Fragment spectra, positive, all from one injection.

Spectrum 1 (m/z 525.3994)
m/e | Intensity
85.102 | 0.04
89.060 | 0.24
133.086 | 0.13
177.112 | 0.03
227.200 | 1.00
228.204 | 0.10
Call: Ion formula probably C27H57O9+. Likely class: Organooxygen compounds. (p = 0.76). Elutes at 5.4 min.
Assigned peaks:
89.060: C4H9O2+
227.200: C14H27O2+

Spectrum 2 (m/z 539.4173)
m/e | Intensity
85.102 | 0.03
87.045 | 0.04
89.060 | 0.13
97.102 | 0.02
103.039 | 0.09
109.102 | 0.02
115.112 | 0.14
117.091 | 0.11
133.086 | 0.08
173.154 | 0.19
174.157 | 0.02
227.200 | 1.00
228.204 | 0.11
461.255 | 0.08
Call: [M+H]+ of C28H58O9; a weak lead is Octaethylene glycol monododecyl ether, CCCCCCCCCCCCOCCOCCOCCOCCOCCOCCOCCOCCO or something close to it. A better scan would help confirm this. (p = 0.58). Elutes at 5.4 min.
Assigned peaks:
89.060: C4H9O2+
103.039: C4H7O3+
115.112: C7H15O+
117.091: C6H13O2+
173.154: C10H21O2+
227.200: C14H27O2+
Possible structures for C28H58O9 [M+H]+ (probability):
Octaethylene glycol monododecyl ether, CCCCCCCCCCCCOCCOCCOCCOCCOCCOCCOCCOCCO: 0.58
other: 0.42

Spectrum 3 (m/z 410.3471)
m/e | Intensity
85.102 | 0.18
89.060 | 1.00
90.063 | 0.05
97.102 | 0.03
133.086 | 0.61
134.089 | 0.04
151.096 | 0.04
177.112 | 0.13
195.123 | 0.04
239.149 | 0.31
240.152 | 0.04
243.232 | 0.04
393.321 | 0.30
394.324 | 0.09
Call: [M+NH4]+ of C21H44O6; a weak lead is 2-[2-[2-[2-(2-undecoxyethoxy)ethoxy]ethoxy]ethoxy]ethanol, CCCCCCCCCCCOCCOCCOCCOCCOCCO or something close to it. Likely class: Organooxygen compounds. (p = 0.66). Elutes at 5.4 min.
Assigned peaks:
85.102: C6H13+
151.096: C6H15O4+
239.149: C10H23O6+
393.321: C21H45O6+ (loss of NH3)
Possible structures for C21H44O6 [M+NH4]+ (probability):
2-[2-[2-[2-(2-undecoxyethoxy)ethoxy]ethoxy]ethoxy]ethanol, CCCCCCCCCCCOCCOCCOCCOCCOCCO: 0.66
CC(C)CCCCCCCCOCCOCCOCCOCCOCCO: 0.05
other: 0.29

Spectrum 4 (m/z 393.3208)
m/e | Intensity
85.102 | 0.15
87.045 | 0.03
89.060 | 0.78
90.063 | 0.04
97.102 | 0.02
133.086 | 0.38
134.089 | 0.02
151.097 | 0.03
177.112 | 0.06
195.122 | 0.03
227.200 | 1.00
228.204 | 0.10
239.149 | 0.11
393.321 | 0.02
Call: Likely formula C21H44O6 ([M+H]+, ion C21H45O6+). Likely class: Organooxygen compounds. (p = 0.99). Elutes at 5.4 min.
Assigned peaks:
85.102: C6H13+
239.149: C10H23O6+
393.321: C21H45O6+ (precursor)
Possible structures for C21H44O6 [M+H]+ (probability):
2-[2-[2-[2-(2-undecoxyethoxy)ethoxy]ethoxy]ethoxy]ethanol, CCCCCCCCCCCOCCOCCOCCOCCOCCO: 0.48
CCCCCCCC(C)CCOCCOCCOCCOCCOCCO: 0.07
CCCCCCCCC(C)COCCOCCOCCOCCOCCO: 0.05
CCC(C)CCCCCCCOCCOCCOCCOCCOCCO: 0.03
other: 0.37

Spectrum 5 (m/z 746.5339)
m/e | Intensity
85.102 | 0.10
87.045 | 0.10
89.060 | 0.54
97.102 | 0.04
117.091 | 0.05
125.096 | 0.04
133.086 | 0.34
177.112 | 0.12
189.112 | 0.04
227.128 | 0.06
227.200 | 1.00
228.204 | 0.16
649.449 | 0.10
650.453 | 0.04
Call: Small ions: 89.060 C4H9O2+, 87.045 C4H7O2+, 85.102 C6H13+. Formula candidates: C40H77NO9P+ (score 0.42, explains 88%). Elutes at 5.4 min.

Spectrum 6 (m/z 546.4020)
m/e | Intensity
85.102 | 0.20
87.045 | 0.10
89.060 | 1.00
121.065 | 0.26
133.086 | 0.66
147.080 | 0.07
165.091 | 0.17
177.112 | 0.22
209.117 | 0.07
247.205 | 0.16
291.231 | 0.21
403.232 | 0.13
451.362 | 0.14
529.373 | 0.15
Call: [M+NH4]+ of C29H52O8; a weak lead is CCCCCCCCCc1ccc(OCCOCCOCCOCCOCCOCCOCCO)cc1 or something close to it. Likely class: Benzene and substituted derivatives. (p = 0.52). Elutes at 5.5 min.
Assigned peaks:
85.102: C6H13+
87.045: C4H7O2+
121.065: C8H9O+
147.080: C10H11O+
165.091: C10H13O2+
209.117: C12H17O3+
247.205: C17H27O+
291.231: C19H31O2+
403.232: C20H35O8+
451.362: C24H51O7+ (loss of C5H5NO)
529.373: C29H53O8+ (loss of NH3)
Possible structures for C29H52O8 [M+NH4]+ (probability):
CCCCCCCCCc1ccc(OCCOCCOCCOCCOCCOCCOCCO)cc1: 0.22
CCCCCCC(C)(C)c1ccc(OCCOCCOCCOCCOCCOCCOCCO)cc1: 0.18
other: 0.60

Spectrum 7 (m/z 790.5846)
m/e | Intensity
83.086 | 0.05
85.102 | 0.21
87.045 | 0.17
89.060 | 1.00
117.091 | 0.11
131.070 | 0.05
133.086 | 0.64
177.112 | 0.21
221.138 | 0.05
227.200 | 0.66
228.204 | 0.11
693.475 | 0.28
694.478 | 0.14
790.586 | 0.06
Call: [M+NH4]+ of C39H80O14; a weak lead is CCCCCCCCCCCCCOCCOCCOCCOCCOCCOCCOCCOCCOCCOCCOCCOCCOCCO or something close to it. Likely class: Organooxygen compounds. (p = 0.51). Elutes at 5.5 min.
Assigned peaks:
83.086: C6H11+
85.102: C6H13+
87.045: C4H7O2+
89.060: C4H9O2+
117.091: C6H13O2+
131.070: C6H11O3+
221.138: C10H21O5+
227.200: C14H27O2+
790.586: C39H84NO14+ (precursor)
Possible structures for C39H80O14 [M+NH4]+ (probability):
CCCCCCCCCCCCCOCCOCCOCCOCCOCCOCCOCCOCCOCCOCCOCCOCCOCCO: 0.34
CC(C)CCCCCCCCCCOCCOCCOCCOCCOCCOCCOCCOCCOCCOCCOCCOCCOCCO: 0.05
other: 0.61

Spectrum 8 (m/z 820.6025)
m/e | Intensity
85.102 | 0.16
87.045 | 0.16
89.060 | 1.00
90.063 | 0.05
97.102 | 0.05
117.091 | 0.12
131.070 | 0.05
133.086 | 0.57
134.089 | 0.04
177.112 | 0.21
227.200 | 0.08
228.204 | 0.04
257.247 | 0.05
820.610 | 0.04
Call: [M+NH4]+ of C40H82O15; a weak lead is CCCCCCCCCCCCOCCOCCOCCOCCOCCOCCOCCOCCOCCOCCOCCOCCOCCOCCO or something close to it. Likely class: Organooxygen compounds. (p = 0.55). Elutes at 5.5 min.
Assigned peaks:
85.102: C6H13+
87.045: C4H7O2+
89.060: C4H9O2+
97.102: C7H13+
117.091: C6H13O2+
131.070: C6H11O3+
227.200: C14H27O2+
257.247: C16H33O2+
820.610: C40H86NO15+ (precursor)
Possible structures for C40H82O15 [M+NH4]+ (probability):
CCCCCCCCCCCCOCCOCCOCCOCCOCCOCCOCCOCCOCCOCCOCCOCCOCCOCCO: 0.55
other: 0.45

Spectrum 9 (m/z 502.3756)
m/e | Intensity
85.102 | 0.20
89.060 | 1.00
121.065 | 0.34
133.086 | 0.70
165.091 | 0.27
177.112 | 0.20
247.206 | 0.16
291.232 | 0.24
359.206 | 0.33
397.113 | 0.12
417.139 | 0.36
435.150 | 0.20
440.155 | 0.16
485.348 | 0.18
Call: [M+NH4]+ of C27H48O7; a weak lead is CCCCCCCCCc1ccc(OCCOCCOCCOCCOCCOCCO)cc1 or something close to it. Likely class: Benzene and substituted derivatives. (p = 0.51). Elutes at 5.5 min.
Assigned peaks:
85.102: C6H13+
121.065: C8H9O+
165.091: C10H13O2+
247.206: C17H27O+
359.206: C18H31O7+
485.348: C27H49O7+ (loss of NH3)
Possible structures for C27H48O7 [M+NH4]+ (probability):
CCCCCCC(C)(C)c1ccc(OCCOCCOCCOCCOCCOCCO)cc1: 0.21
CCCCCCCCCc1ccc(OCCOCCOCCOCCOCCOCCO)cc1: 0.14
other: 0.65

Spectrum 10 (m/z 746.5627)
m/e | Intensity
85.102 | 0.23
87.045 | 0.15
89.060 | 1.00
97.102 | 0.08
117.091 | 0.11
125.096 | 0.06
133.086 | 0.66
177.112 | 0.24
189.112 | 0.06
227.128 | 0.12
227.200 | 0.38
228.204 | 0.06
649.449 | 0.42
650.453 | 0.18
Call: Likely formula C37H76O13 ([M+NH4]+, ion C37H80NO13+). (p = 0.75). Elutes at 5.5 min.
Assigned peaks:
85.102: C6H13+
87.045: C4H7O2+
89.060: C4H9O2+
97.102: C7H13+
117.091: C6H13O2+
125.096: C8H13O+
189.112: C9H17O4+
227.128: C12H19O4+
227.200: C14H27O2+
Possible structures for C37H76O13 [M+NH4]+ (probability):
CCCCCCCCCCCCCOCCOCCOCCOCCOCCOCCOCCOCCOCCOCCOCCOCCO: 0.37
CC(C)CCCCCCCCCCOCCOCCOCCOCCOCCOCCOCCOCCOCCOCCOCCOCCO: 0.04
other: 0.59

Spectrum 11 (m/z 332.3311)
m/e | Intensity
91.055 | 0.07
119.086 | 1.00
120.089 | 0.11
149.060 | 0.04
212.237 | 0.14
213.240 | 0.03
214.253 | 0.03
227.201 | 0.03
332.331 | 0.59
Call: [M]+ of C23H42N; probably dodecyl-[(4-ethylphenyl)methyl]-dimethylazanium, CCCCCCCCCCCC[N+](C)(C)Cc1ccc(CC)cc1 or a near isomer. Likely class: Benzene and substituted derivatives. (p = 0.72). Elutes at 5.5 min.
Assigned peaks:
91.055: C7H7+
119.086: C9H11+
212.237: C14H30N+
332.331: C23H42N+ (precursor)
Possible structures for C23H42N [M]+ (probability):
dodecyl-[(4-ethylphenyl)methyl]-dimethylazanium, CCCCCCCCCCCC[N+](C)(C)Cc1ccc(CC)cc1: 0.72
other: 0.28

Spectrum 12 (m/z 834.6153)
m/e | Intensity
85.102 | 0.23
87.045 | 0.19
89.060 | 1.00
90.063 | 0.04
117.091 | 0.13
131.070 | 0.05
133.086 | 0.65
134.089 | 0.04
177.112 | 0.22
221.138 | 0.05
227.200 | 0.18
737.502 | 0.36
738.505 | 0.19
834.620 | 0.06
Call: [M+NH4]+ of C41H84O15; a weak lead is CCCCCCCCCCCCCOCCOCCOCCOCCOCCOCCOCCOCCOCCOCCOCCOCCOCCOCCO or something close to it. Likely class: Organooxygen compounds. (p = 0.51). Elutes at 5.5 min.
Assigned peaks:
85.102: C6H13+
87.045: C4H7O2+
89.060: C4H9O2+
117.091: C6H13O2+
131.070: C6H11O3+
221.138: C10H21O5+
227.200: C14H27O2+
834.620: C41H88NO15+ (precursor)
Possible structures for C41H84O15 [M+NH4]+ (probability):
CCCCCCCCCCCCCOCCOCCOCCOCCOCCOCCOCCOCCOCCOCCOCCOCCOCCOCCO: 0.37
CC(C)CCCCCCCCCCOCCOCCOCCOCCOCCOCCOCCOCCOCCOCCOCCOCCOCCOCCO: 0.05
other: 0.58

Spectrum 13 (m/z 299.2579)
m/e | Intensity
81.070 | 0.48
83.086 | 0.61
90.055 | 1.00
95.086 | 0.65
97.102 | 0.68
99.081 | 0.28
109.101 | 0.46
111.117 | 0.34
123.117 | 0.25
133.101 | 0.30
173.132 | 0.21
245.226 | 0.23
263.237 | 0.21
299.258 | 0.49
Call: Likely formula C18H34O3 ([M+H]+, ion C18H35O3+). (p = 0.75). Elutes at 5.5 min.
Assigned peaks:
81.070: C6H9+
83.086: C6H11+
95.086: C7H11+
97.102: C7H13+
99.081: C6H11O+
109.101: C8H13+
111.117: C8H15+
123.117: C9H15+
245.226: C18H29+ (loss of 3 H2O)
263.237: C18H31O+ (loss of 2 H2O)
299.258: C18H35O3+ (precursor)

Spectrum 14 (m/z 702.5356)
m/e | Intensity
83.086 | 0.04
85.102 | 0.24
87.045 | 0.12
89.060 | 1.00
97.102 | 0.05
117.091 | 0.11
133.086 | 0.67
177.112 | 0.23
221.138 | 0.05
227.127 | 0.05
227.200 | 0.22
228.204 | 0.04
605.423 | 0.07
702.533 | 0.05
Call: Likely formula C35H72O12 ([M+NH4]+, ion C35H76NO12+). (p = 0.79). Elutes at 5.5 min.
Assigned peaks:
83.086: C6H11+
85.102: C6H13+
87.045: C4H7O2+
89.060: C4H9O2+
97.102: C7H13+
117.091: C6H13O2+
221.138: C10H21O5+
227.127: C12H19O4+
227.200: C14H27O2+
702.533: C35H76NO12+ (precursor)
Possible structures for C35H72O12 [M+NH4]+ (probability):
CCCCCCCCCCCCCOCCOCCOCCOCCOCCOCCOCCOCCOCCOCCOCCO: 0.47
CC(C)CCCCCCCCCCOCCOCCOCCOCCOCCOCCOCCOCCOCCOCCOCCO: 0.04
other: 0.49

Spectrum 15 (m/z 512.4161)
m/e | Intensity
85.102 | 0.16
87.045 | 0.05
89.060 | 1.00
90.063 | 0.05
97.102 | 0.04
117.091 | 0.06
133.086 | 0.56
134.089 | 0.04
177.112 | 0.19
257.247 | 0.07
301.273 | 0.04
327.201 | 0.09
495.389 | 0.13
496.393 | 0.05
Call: [M+NH4]+ of C26H54O8; probably Dodecylheptaglycol, CCCCCCCCCCCCOCCOCCOCCOCCOCCOCCOCCO or a near isomer. Likely class: Organooxygen compounds. (p = 0.70). Elutes at 5.5 min.
Assigned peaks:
85.102: C6H13+
87.045: C4H7O2+
89.060: C4H9O2+
97.102: C7H13+
117.091: C6H13O2+
257.247: C16H33O2+
327.201: C14H31O8+
495.389: C26H55O8+ (loss of NH3)
Possible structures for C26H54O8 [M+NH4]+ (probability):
Dodecylheptaglycol, CCCCCCCCCCCCOCCOCCOCCOCCOCCOCCOCCO: 0.70
other: 0.30

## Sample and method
Sample origin: Homo sapiens
Instrument: Q Exactive
Preparation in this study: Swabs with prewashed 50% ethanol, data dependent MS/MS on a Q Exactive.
Material: skin or object surface swab
Extract: 50% ethanol swab
Dataset: MS Group 4 Person 4.1 through 4.4
MassIVE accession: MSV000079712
